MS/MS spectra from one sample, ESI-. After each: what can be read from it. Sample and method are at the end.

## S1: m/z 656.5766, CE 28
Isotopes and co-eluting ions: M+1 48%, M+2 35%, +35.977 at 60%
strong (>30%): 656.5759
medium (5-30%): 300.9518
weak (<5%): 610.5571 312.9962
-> Ion formula probably C40H79ClNO3-. This ion alone may not settle the call. Elutes at 9.4 min.

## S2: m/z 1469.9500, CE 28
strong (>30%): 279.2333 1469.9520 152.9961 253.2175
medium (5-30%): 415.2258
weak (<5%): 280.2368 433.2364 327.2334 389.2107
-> Tentatively the lipid CL 74:11 (C83H140O17P2, [M-H]-). Elutes at 9.4 min.
Peaks:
  152.9961 C3H6O5P-
  253.2175 C16H29O2-
  279.2333 C18H31O2-
  327.2334 C22H31O2-
  415.2258 C21H36O6P-
  433.2364 C21H38O7P-
  1469.9520 C83H139O17P2- (precursor)

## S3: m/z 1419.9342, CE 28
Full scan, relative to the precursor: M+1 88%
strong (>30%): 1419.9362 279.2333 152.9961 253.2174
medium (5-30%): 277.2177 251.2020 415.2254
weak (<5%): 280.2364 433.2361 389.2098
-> Ion C79H137O17P2-, likely [M-H]- of C79H138O17P2; structure open. Elutes at 9.5 min.
Peaks:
  152.9961 C3H6O5P-
  251.2020 C16H27O2-
  253.2174 C16H29O2-
  277.2177 C18H29O2-
  279.2333 C18H31O2-
  415.2254 C21H36O6P-
  433.2361 C21H38O7P-
  1419.9362 C79H137O17P2- (precursor)

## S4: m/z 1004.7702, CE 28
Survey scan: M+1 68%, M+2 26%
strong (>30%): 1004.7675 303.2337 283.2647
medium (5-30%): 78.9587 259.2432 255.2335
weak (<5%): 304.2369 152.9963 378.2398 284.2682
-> Ion C59H107NO9P-, likely [M-H]- of C59H108NO9P; structure open. Elutes at 9.5 min.
Peaks:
  78.9587 O3P-
  152.9963 C3H6O5P-
  255.2335 C16H31O2-
  259.2432 C19H31-
  283.2647 C18H35O2-
  303.2337 C20H31O2-
  1004.7675 C59H107NO9P- (precursor)
Structure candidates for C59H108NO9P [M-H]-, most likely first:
  CCC=CCC=CCC=CCC=CCCCCCCC(=O)OC(COC(=O)CCCCCCCCCCCCCCCCC)COP(=O)(O)OCCNC(=O)CCCCCCCCCCCCCCC, p=30%
  CCC=CCC=CCC=CCC=CCCCCCCC(=O)OCC(COP(=O)(O)OCCNC(=O)CCCCCCCCCCCCCCC)OC(=O)CCCCCCCCCCCCCCCCC, p=10%
  none of these, p=60%

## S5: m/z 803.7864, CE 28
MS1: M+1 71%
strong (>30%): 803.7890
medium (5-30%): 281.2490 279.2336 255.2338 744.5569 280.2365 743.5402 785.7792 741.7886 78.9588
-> Ion C53H103O4-, likely [M-H]- of C53H104O4; structure open. Elutes at 9.5 min.
Peaks:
  255.2338 C16H31O2-
  279.2336 C18H31O2-
  281.2490 C18H33O2-
  741.7886 C52H101O- (CH2O3 lost)
  785.7792 C53H101O3- (H2O lost)
  803.7890 C53H103O4- (precursor)
Structure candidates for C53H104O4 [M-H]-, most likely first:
  tripentacontanedioic acid, O=C(O)CCCCCCCCCCCCCCCCCCCCCCCCCCCCCCCCCCCCCCCCCCCCCCCCCCCC(=O)O, p=26%
  2,2-bis(20-methylhenicosyl)nonanedioic acid, CC(C)CCCCCCCCCCCCCCCCCCCC(CCCCCCCCCCCCCCCCCCCC(C)C)(CCCCCCC(=O)O)C(=O)O, p=14%
  none of these, p=60%

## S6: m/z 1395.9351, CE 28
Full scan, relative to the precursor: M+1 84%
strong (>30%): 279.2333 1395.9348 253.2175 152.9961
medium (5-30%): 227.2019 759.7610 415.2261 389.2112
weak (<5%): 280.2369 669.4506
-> Ion formula probably C77H137O17P2-. Elutes at 9.5 min.
Peaks:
  152.9961 C3H6O5P-
  227.2019 C14H27O2-
  253.2175 C16H29O2-
  279.2333 C18H31O2-
  389.2112 C19H34O6P-
  415.2261 C21H36O6P-
  1395.9348 C77H137O17P2- (precursor)

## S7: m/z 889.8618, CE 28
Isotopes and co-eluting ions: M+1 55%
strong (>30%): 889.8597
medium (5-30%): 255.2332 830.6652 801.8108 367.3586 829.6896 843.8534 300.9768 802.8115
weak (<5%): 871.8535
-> Ion formula probably C58H113O5-. Elutes at 9.5 min.
Peaks:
  255.2332 C16H31O2-
  367.3586 C24H47O2-
  801.8108 C54H105O3- (C4H8O2 lost)
  843.8534 C57H111O3- (CH2O2 lost)
  871.8535 C58H111O4- (H2O lost)
  889.8597 C58H113O5- (precursor)

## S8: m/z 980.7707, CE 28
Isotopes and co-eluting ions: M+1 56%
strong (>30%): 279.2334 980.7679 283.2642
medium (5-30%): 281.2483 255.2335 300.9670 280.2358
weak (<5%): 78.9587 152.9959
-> Ion C57H107NO9P-, likely [M-H]- of C57H108NO9P; structure open. Likely class: Glycerophospholipids. Elutes at 9.5 min.
Peaks:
  78.9587 O3P-
  255.2335 C16H31O2-
  279.2334 C18H31O2-
  281.2483 C18H33O2-
  283.2642 C18H35O2-
  980.7679 C57H107NO9P- (precursor)
Structure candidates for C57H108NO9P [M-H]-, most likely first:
  CCCCCC=CCC=CCCCCCCCC(=O)OCC(COP(=O)(O)OCCNC(=O)CCCCCCCCCCCCCCC)OC(=O)CCCCCCCCCCCCCCCCC, p=15%
  none of these, p=85%

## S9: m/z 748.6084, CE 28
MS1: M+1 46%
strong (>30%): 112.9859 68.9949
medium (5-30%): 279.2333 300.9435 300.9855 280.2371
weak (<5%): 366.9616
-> Ion formula probably C43H83NNaO7-. This ion alone may not settle the call. Elutes at 9.5 min.
Peaks:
  112.9859 C2H2NaO4-
  279.2333 C18H31O2-

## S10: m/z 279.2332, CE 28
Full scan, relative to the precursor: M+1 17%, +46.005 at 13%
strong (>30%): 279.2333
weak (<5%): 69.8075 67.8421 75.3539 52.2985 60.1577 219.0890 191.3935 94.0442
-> Ion formula probably C18H31O2-. This scan alone may not settle the call. Elutes at 9.5 min.

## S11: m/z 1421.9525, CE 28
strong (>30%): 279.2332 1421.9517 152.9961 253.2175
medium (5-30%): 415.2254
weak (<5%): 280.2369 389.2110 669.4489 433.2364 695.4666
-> Ion C79H139O17P2-, likely [M-H]- of C79H140O17P2; structure open. Likely class: Glycerophospholipids. Elutes at 9.6 min.
Peaks:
  152.9961 C3H6O5P-
  253.2175 C16H29O2-
  279.2332 C18H31O2-
  389.2110 C19H34O6P-
  415.2254 C21H36O6P-
  1421.9517 C79H139O17P2- (precursor)

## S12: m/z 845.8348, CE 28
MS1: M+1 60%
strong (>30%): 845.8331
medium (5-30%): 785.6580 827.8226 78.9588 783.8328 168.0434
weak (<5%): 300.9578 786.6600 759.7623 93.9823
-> Losses from the precursor: H2O to 827.8226. No confident formula. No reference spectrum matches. Elutes at 9.6 min.

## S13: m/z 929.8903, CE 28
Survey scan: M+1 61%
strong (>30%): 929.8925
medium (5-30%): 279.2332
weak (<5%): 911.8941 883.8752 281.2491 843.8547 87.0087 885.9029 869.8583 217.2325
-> Ion formula probably C61H117O5-. Elutes at 9.6 min.
Peaks:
  87.0087 C3H3O3-
  279.2332 C18H31O2-
  281.2491 C18H33O2-
  843.8547 C57H111O3- (C4H6O2 lost)
  885.9029 C60H117O3- (CO2 lost)
  929.8925 C61H117O5- (precursor)

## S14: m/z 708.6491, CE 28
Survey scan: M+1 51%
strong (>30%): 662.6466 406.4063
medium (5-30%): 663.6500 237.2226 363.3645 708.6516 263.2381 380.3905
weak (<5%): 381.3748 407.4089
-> Tentatively the lipid Cer 43:1;O2 (C43H85NO3, [M+HCOO]-). Elutes at 9.6 min.
Peaks:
  237.2226 C16H29O-
  263.2381 C18H31O-
  363.3645 C25H47O-
  380.3905 C25H50NO-
  381.3748 C25H49O2-
  406.4063 C27H52NO-
  662.6466 C43H84NO3- (CH2O2 lost)
  708.6516 C44H86NO5- (precursor)

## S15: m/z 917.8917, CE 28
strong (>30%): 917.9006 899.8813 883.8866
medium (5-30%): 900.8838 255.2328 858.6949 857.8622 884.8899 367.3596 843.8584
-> Losses from the precursor: H2O to 899.8813. No confident formula. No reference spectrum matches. Elutes at 9.6 min.

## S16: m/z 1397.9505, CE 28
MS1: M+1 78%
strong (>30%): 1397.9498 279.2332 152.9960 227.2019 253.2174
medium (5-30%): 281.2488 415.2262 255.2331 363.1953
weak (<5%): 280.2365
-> Tentatively the lipid CL 68:5 (C77H140O17P2, [M-H]-). Elutes at 9.6 min.
Peaks:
  152.9960 C3H6O5P-
  227.2019 C14H27O2-
  253.2174 C16H29O2-
  255.2331 C16H31O2-
  279.2332 C18H31O2-
  281.2488 C18H33O2-
  363.1953 C17H32O6P-
  415.2262 C21H36O6P-
  1397.9498 C77H139O17P2- (precursor)

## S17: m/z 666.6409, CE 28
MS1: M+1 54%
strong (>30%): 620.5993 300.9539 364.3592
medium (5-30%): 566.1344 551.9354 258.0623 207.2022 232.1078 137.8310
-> Ion formula probably C42H84NO4-. Some main peaks are unassigned, so the spectrum may be mixed. Elutes at 9.6 min.

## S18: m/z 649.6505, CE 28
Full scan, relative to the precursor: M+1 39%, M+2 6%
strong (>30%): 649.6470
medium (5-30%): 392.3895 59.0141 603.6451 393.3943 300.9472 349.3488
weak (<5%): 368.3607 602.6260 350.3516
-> Losses from the precursor: CH2O2 to 603.6451. Fragments with one fitting formula: 59.0141 C2H3O2-. No confident formula. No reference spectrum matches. Elutes at 9.7 min.

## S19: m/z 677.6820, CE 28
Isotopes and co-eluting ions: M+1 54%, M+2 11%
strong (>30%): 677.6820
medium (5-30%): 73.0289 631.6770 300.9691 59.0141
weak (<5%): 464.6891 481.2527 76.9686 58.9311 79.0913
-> Ion formula probably C45H89O3-. This scan alone may not settle the call. Elutes at 9.7 min.
Peaks:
  59.0141 C2H3O2-
  73.0289 C3H5O2-
  631.6770 C44H87O- (CH2O2 lost)
  677.6820 C45H89O3- (precursor)

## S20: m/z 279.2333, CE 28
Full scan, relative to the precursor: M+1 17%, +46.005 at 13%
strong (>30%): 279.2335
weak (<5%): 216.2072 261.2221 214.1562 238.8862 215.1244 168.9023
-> Ion formula probably C18H31O2-. May be an in-source fragment. Elutes at 9.7 min.

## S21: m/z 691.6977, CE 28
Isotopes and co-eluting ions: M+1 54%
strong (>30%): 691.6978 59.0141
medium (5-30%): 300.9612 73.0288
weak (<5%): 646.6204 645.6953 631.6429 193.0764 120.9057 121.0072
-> Ion formula probably C46H91O3-. This scan alone may not settle the call. Elutes at 9.7 min.
Peaks:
  59.0141 C2H3O2-
  73.0288 C3H5O2-
  631.6429 C43H83O2- (C3H8O lost)
  645.6953 C45H89O- (CH2O2 lost)
  691.6978 C46H91O3- (precursor)

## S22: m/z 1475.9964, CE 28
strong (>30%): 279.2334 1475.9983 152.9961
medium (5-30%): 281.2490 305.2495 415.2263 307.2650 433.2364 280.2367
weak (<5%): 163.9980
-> Ion formula probably C83H145O17P2-. Elutes at 9.7 min.
Peaks:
  152.9961 C3H6O5P-
  279.2334 C18H31O2-
  281.2490 C18H33O2-
  305.2495 C20H33O2-
  307.2650 C20H35O2-
  415.2263 C21H36O6P-
  433.2364 C21H38O7P-
  1475.9983 C83H145O17P2- (precursor)

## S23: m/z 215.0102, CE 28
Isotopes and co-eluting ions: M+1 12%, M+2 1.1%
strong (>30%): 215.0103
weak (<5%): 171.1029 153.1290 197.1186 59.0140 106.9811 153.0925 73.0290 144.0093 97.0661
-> Fragments with one fitting formula: 59.0140 C2H3O2-. No confident formula. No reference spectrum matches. Elutes at 9.7 min.

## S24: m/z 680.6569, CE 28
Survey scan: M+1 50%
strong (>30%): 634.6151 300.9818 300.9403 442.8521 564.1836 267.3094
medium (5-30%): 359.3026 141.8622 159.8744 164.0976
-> Ion formula probably C43H86NO4-. Some main peaks are unassigned, so the spectrum may be mixed. Elutes at 9.7 min.

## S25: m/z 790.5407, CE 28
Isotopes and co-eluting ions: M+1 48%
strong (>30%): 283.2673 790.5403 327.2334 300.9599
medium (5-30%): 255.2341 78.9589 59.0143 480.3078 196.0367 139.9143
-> Ion formula C45H77NO8P-; adduct and structure open. This scan alone may not settle the call. Elutes at 9.7 min.

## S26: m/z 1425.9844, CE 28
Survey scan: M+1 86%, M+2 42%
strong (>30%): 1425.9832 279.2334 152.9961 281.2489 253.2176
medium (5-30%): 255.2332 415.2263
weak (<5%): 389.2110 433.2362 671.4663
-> Ion formula probably C79H143O17P2-. Elutes at 9.7 min.
Peaks:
  152.9961 C3H6O5P-
  253.2176 C16H29O2-
  255.2332 C16H31O2-
  279.2334 C18H31O2-
  281.2489 C18H33O2-
  389.2110 C19H34O6P-
  415.2263 C21H36O6P-
  433.2362 C21H38O7P-
  1425.9832 C79H143O17P2- (precursor)

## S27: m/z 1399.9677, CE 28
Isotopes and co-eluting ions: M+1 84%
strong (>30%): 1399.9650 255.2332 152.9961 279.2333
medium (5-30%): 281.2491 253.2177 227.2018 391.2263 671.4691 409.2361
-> Tentatively the lipid CL 68:4 (C77H142O17P2, [M-H]-). Elutes at 9.8 min.
Peaks:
  152.9961 C3H6O5P-
  227.2018 C14H27O2-
  253.2177 C16H29O2-
  255.2332 C16H31O2-
  279.2333 C18H31O2-
  281.2491 C18H33O2-
  391.2263 C19H36O6P-
  409.2361 C19H38O7P-
  1399.9650 C77H141O17P2- (precursor)

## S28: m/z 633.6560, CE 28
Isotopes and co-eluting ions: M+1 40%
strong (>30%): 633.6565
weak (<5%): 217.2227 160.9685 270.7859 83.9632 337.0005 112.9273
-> Likely inorganic or metal-containing ion. Elutes at 9.8 min.

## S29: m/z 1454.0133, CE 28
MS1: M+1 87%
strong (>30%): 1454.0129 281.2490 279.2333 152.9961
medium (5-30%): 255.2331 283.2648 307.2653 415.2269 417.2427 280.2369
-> Ion formula probably C81H147O17P2-. This spectrum alone may not be enough to confirm it. Elutes at 9.8 min.
Peaks:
  152.9961 C3H6O5P-
  255.2331 C16H31O2-
  279.2333 C18H31O2-
  281.2490 C18H33O2-
  283.2648 C18H35O2-
  307.2653 C20H35O2-
  415.2269 C21H36O6P-
  1454.0129 C81H147O17P2- (precursor)

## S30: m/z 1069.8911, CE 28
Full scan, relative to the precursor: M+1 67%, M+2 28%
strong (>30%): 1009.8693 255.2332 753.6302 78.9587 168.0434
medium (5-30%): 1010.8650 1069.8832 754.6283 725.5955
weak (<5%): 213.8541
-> Ion formula probably C62H122N2O9P-. Elutes at 10.0 min.
Peaks:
  78.9587 O3P-
  168.0434 C4H11NO4P-
  255.2332 C16H31O2-
  753.6302 C44H86N2O5P-
  1009.8693 C60H118N2O7P- (C2H4O2 lost)
  1069.8832 C62H122N2O9P- (precursor)
Structure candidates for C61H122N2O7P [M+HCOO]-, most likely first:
  CCCCCCCCCCCCCC=CC(OC(=O)CCCCCCCCCCCCCCC)C(COP(=O)(O)OCC[N+](C)(C)C)NC(=O)CCCCCCCCCCCCCCCCCCCCC, p=7%
  CCCCCCCCCCCC=CC(OC(=O)CCCCCCCCCCCCCCC)C(COP(=O)(O)OCC[N+](C)(C)C)NC(=O)CCCCCCCCCCCCCCCCCCCCCCC, p=5%
  none of these, p=88%

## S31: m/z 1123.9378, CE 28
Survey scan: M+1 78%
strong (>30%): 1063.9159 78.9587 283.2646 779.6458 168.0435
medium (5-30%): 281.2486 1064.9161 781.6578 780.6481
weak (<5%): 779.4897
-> Ion formula probably C66H128N2O9P-. Elutes at 10.1 min.
Peaks:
  78.9587 O3P-
  168.0435 C4H11NO4P-
  281.2486 C18H33O2-
  283.2646 C18H35O2-
  779.6458 C46H88N2O5P-
  1063.9159 C64H124N2O7P- (C2H4O2 lost)
  1064.9161 C65H125O8P-•
Structure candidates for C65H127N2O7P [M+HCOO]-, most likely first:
  CCCCCCCCC=CCCCCCCCCCCCCCC(=O)NC(COP(=O)([O-])OCC[N+](C)(C)C)C(C=CCCCCCCCCCCCCC)OC(=O)CCCCCCCCCCCCCCCCC, p=11%
  CCCCCCCCC=CCCCCCCCCCCCCCCCC(=O)NC(COP(=O)([O-])OCC[N+](C)(C)C)C(C=CCCCCCCCCCCC)OC(=O)CCCCCCCCCCCCCCCCC, p=8%
  none of these, p=81%

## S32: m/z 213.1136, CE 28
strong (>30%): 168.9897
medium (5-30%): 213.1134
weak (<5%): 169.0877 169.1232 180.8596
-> Ion formula probably C11H17O4-. This ion alone may not settle the call. Some main peaks are unassigned, so the spectrum may be mixed. The spectrum may be mixed. Elutes at 10.1 min.

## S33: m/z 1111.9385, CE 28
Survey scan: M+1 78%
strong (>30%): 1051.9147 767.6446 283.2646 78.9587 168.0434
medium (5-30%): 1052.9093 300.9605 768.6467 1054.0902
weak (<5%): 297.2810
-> Ion formula probably C65H128N2O9P-. Elutes at 10.1 min.
Peaks:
  78.9587 O3P-
  168.0434 C4H11NO4P-
  283.2646 C18H35O2-
  297.2810 C19H37O2-
  1051.9147 C63H124N2O7P- (C2H4O2 lost)
Structure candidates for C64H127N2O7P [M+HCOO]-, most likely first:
  CCCCCCCCCCCCC=CC(OC(=O)CCCCCCCCCCCCCCCCC)C(COP(=O)([O-])OCC[N+](C)(C)C)NC(=O)CCCCCCCCCCCCCCCCCCCCCCC, p=25%
  none of these, p=75%

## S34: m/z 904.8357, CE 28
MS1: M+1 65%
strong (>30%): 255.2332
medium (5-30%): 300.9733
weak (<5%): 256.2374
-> Ion formula probably C57H110NO6-. This scan alone may not settle the call. Elutes at 10.2 min.
Peaks:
  255.2332 C16H31O2-

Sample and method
Source: Mus musculus
MS platform: Thermo Q Exactive HF hybrid Orbitrap
Sample: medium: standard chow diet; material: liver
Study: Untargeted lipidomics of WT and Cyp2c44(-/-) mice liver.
